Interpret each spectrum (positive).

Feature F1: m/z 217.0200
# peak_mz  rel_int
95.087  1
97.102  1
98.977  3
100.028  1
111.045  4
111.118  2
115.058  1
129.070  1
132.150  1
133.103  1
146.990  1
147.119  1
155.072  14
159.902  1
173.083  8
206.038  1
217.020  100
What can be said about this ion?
No annotation. tR 2147 s.

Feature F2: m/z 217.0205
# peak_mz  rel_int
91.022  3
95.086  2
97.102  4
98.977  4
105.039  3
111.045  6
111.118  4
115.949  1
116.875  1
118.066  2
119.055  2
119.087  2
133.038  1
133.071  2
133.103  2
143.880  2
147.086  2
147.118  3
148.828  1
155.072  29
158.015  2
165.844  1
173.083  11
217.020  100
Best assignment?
Unknown. tR 2087 s.

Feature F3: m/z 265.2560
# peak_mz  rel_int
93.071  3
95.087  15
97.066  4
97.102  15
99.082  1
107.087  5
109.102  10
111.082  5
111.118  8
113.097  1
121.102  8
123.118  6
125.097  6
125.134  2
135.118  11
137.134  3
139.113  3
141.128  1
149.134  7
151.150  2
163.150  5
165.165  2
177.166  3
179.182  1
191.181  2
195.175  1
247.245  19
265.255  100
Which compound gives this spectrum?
Low-mass fragments fit 165.165 C12H21+, 163.150 C12H19+, 151.150 C11H19+. tR 2176 s.

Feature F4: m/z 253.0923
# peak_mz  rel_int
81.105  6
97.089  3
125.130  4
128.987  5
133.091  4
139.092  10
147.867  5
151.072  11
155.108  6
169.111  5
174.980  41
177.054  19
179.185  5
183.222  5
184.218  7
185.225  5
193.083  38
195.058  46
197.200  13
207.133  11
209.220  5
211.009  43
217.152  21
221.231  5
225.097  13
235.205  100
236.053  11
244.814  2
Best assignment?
Low-mass fragments fit 169.111 C7H13N4O+, 155.108 C9H15O2+. tR 2279 s.

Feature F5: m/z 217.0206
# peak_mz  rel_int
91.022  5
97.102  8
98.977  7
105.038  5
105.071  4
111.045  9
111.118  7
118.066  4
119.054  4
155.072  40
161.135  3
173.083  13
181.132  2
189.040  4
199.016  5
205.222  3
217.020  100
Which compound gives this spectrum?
Unknown. tR 2211 s.

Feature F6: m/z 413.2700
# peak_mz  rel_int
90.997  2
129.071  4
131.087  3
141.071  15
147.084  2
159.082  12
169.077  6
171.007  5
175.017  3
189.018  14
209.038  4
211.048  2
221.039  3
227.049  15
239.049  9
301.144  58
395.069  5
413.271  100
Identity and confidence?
Low-mass fragments fit 159.082 C11H11O+, 141.071 C11H9+, 129.071 C10H9+. tR 1992 s.

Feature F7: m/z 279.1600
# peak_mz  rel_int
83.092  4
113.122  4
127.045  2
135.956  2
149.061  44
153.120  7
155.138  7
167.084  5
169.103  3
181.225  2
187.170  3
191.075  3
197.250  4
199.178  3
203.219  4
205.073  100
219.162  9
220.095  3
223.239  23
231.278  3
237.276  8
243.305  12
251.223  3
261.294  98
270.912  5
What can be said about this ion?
Best ion formula, uncertain: C16H23O4+. Much of the strong signal is not assigned to this ion. tR 2306 s.

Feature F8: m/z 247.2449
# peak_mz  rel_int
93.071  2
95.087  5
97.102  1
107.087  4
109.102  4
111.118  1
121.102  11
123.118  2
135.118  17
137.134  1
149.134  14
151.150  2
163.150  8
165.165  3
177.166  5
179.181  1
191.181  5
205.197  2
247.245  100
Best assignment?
Low-mass fragments fit 165.165 C12H21+, 163.150 C12H19+, 151.150 C11H19+, 149.134 C11H17+, 137.134 C10H17+, 135.118 C10H15+, 123.118 C9H15+, 121.102 C9H13+, 109.102 C8H13+, 107.087 C8H11+, 97.102 C7H13+, 95.087 C7H11+, 93.071 C7H9+. tR 2078 s.

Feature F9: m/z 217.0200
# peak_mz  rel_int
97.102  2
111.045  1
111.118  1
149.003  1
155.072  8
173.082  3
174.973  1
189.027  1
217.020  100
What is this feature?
Mass differences fit CO to 189.027. tR 2021 s.

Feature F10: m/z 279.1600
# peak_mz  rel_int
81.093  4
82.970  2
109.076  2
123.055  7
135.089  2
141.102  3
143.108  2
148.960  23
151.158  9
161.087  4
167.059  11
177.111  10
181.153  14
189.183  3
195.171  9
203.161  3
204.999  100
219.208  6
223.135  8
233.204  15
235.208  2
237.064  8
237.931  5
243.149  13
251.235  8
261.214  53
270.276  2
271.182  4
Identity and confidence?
Best ion formula, uncertain: C16H23O4+. A better scan would help confirm this. Much of the strong signal is not assigned to this ion. tR 2107 s.

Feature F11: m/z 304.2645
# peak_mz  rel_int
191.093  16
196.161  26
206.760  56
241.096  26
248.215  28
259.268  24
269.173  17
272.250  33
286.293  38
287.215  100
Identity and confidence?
Best ion formula, uncertain: C20H34NO+. tR 2053 s.

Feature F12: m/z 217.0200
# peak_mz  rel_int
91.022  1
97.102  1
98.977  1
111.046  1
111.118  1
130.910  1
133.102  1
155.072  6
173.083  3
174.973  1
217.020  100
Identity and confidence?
Low-mass fragments fit 111.046 C6H7O2+. tR 2271 s.

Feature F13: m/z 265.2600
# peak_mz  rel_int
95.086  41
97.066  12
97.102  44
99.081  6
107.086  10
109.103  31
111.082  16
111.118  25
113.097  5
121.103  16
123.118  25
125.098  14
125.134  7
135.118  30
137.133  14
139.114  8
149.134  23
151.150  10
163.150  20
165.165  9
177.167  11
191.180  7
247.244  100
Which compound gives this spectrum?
No annotation. tR 2367 s.

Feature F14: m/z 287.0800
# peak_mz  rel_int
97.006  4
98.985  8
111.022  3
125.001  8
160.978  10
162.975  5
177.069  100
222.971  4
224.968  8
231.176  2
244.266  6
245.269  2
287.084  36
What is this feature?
Formula candidates: C11H16N2O5P+ (score 0.36, explains 51%). tR 2057 s.

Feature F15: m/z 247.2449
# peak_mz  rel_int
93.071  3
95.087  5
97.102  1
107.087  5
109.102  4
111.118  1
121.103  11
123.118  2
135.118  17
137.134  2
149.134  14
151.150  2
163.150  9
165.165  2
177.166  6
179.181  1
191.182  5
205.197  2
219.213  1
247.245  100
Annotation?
Low-mass fragments fit 165.165 C12H21+, 163.150 C12H19+, 151.150 C11H19+, 149.134 C11H17+, 137.134 C10H17+, 135.118 C10H15+, 123.118 C9H15+, 121.103 C9H13+, 109.102 C8H13+, 107.087 C8H11+, 97.102 C7H13+, 95.087 C7H11+, 93.071 C7H9+. tR 2011 s.

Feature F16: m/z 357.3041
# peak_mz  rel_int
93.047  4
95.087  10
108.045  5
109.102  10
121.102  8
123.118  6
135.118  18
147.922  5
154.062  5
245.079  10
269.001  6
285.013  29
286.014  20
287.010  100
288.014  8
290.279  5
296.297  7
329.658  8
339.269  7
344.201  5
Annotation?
Low-mass fragments fit 135.118 C10H15+, 123.118 C9H15+, 109.102 C8H13+, 108.045 C6H6NO+, 95.087 C7H11+. tR 2134 s.

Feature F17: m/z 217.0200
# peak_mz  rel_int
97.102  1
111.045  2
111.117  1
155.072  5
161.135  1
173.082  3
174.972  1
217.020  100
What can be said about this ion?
No annotation. tR 2335 s.

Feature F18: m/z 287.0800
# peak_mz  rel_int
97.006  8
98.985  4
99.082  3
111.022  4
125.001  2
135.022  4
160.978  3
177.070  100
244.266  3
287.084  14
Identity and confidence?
Formula candidates: C16H12N2NaO2+ (score 0.09, explains 83%). tR 2291 s.

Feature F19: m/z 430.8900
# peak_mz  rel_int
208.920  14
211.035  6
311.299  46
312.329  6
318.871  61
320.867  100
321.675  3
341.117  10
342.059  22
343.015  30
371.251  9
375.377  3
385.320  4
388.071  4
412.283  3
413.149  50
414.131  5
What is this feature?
Likely inorganic or metal-containing ion. A better scan would help confirm this. (p = 0.78). tR 2293 s.

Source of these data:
Source: Mus musculus
Mass spectrometer: LTQ Orbitrap Velos
Study design: Lipidomics of mouse dendritic cells infected with wild-type West Nile virus (NY strain), compared with mock-inoculated and untreated cells. Cells were sampled over a time course from 0 to 24 hours with two biological replicates per condition.
Preparation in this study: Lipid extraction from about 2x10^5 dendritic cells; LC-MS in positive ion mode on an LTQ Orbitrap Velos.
Material: dendritic cells
Treatment: West Nile virus wild type (WNV-NY)
Time: 8 h
Method: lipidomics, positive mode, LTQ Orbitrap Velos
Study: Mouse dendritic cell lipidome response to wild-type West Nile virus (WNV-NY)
